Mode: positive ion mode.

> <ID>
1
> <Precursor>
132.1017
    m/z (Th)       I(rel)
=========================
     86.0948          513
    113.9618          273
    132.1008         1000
Likely formula C6H13NO2 ([M+H]+, ion C6H14NO2+). Class: Carboxylic acids and derivatives. Confidence 0.89. tR 1.3 min.
Structure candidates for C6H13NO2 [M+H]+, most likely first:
- Leucine, CC(C)CC(N)C(=O)O: 7%
- Isoleucine, CCC(C)C(N)C(=O)O: 5%
- something else: 88%
Peak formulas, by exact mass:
- 86.0948 C5H12N+ loss of CH2O2
- 132.1008 C6H14NO2+ precursor

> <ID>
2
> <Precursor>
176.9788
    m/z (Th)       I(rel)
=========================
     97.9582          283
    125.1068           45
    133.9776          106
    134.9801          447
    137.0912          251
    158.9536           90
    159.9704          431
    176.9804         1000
Reads as inorganic or metal-containing ion. This scan alone may not settle the call. Confidence 0.70. tR 2.8 min.

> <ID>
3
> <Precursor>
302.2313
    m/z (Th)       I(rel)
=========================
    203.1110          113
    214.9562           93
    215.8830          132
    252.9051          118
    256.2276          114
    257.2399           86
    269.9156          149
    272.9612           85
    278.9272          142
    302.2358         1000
The ion is C16H32NO4+. This scan alone may not settle the call. tR 4.4 min.

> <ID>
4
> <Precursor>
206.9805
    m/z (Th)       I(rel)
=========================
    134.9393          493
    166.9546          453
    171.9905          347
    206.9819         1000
Tentative composition C2H9O7P2+. This scan alone may not settle the call. tR 4.8 min.

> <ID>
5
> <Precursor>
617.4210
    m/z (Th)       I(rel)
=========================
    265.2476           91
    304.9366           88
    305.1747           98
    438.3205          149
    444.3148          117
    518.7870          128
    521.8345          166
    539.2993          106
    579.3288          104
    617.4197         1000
Tentative composition C31H62NaO10+. This ion alone may not settle the call. tR 7.3 min.

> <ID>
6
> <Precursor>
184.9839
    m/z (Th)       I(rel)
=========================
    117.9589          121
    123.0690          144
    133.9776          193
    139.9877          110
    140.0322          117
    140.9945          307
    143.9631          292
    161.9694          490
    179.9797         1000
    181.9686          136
Mass differences fit CO2 to 140.9945. No confident formula. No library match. tR 8.7 min.

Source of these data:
Acquired on: maXis
Study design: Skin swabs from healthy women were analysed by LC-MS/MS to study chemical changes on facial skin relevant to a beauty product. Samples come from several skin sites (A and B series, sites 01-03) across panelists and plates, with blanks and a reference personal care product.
Run type: blank
Method: C18 reverse phase, ESI positive, maXis
Dataset: Shiseido skin samples
Repository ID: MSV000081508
